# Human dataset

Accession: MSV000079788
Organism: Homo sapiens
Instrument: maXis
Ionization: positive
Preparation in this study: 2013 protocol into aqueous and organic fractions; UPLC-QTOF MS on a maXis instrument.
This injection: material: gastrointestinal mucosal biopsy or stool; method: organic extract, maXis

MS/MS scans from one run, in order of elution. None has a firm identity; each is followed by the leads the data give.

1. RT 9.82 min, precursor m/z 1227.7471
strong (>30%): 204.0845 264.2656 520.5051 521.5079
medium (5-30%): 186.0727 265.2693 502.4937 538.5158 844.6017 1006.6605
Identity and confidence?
The ion is C60H111N2O23+.

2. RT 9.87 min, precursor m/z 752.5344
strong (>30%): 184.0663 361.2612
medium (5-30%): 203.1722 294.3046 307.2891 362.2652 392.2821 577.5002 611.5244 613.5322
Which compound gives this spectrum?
Formula: undetermined. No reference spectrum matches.

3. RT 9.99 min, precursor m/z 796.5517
strong (>30%): 184.0737
medium (5-30%): 146.9813 185.0768 603.5380 613.4808 625.5212 [C41H69O4+] 655.5684 [C43H75O4+] 737.4738 [C41H70O9P+ (loss of C3H9N)] 796.5524 [C44H79NO9P+ precursor]
weak (<5%): 614.4857
What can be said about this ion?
Tentative composition C44H79NO9P+. A better scan would help confirm this. Confidence 0.71.

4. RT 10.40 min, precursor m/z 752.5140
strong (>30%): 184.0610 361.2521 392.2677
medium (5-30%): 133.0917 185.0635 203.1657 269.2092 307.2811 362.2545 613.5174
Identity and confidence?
Formula: undetermined. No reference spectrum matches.

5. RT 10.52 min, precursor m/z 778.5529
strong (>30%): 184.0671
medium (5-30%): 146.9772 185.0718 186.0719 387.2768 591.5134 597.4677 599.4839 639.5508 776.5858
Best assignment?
Tentative composition C46H77NNaO7+. Another ion of the same compound would help confirm this. Some main peaks are unassigned, so the spectrum may be mixed.

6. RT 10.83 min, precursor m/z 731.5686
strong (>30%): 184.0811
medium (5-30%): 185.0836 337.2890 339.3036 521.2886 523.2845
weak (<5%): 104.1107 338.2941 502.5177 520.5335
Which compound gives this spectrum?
Formula candidates: C40H80N2O7P+ 0.13. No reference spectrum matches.

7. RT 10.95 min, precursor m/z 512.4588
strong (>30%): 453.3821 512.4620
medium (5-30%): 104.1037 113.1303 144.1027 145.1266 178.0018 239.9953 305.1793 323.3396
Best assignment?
Fragments with one fitting formula: 144.1027 C7H14NO2+. Formula: undetermined. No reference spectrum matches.

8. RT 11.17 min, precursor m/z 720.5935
strong (>30%): 184.0739
medium (5-30%): 185.0768 264.2689 [C18H34N+] 265.2714
weak (<5%): 124.9995 252.2702 266.2791 519.5003 720.5928 [C40H83NO7P+ precursor]
Identity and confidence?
Likely the lipid PC O-32:0 (C40H82NO7P, [M+H]+). Confidence 0.88.

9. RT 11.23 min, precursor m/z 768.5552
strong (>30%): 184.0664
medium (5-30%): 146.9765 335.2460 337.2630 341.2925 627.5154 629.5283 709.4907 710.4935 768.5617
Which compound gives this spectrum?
Tentative composition C43H79NO8P+.

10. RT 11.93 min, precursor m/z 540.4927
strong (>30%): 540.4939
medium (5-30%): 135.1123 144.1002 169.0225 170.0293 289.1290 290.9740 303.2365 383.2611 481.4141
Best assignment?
Tentative composition C33H66NO4+. A better scan would help confirm this.

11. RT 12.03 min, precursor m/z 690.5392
strong (>30%): 549.5134 550.5181
medium (5-30%): 123.1197 184.0809 237.2314 239.2489 311.2713 [C23H35+] 551.5285 552.5234
weak (<5%): 211.2146
What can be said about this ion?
Likely formula C38H76NO7P ([M+H]+, ion C38H77NO7P+). Likely class: Glycerophospholipids. Confidence 0.76.
Structure candidates for C38H76NO7P [M+H]+, most likely first: CCCCCCCCCCCCCCCC(=O)CCC(COP(=O)(O)OCCN)OC(=O)CCCCCCCCCCCCCCC (0.16); CCCCCCCCCCCCCC=CC(O)C(COP(=O)(O)OCCN)OC(=O)CCCCCCCCCCCCCCCCC (0.04); none of these (0.80)

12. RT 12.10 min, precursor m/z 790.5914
strong (>30%): 184.0844 649.5581
medium (5-30%): 185.0860 605.5863 [C40H77O3+] 650.5605 [C40H77NO3P+]
weak (<5%): 265.2684 606.5899 651.5632
What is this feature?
A weak lead: PS O-37:1, C43H84NO9P, [M+H]+. A better scan would help confirm this. Confidence 0.54.

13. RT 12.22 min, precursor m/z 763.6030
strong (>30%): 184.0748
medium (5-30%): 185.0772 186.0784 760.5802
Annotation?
A weak lead: PC 34:0, C42H84NO8P, [M+H]+. The selected precursor is its M+1 isotope peak. Confidence 0.57.

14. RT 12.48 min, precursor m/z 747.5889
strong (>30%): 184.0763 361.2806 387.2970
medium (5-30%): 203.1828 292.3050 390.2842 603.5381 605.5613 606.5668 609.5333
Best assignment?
Formula: undetermined. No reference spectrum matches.

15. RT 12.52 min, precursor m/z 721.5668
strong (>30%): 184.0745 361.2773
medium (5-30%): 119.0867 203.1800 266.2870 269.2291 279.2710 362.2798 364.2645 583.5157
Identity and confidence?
Formula: undetermined. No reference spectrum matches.

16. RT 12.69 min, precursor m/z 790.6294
strong (>30%): 184.0888
medium (5-30%): 185.0923 186.0928 605.6019 606.6063 651.5914 [C41H79O5+]
weak (<5%): 788.6816
Identity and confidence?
Tentative composition C44H89NO8P+. Likely class: Glycerophospholipids. Confidence 0.90.
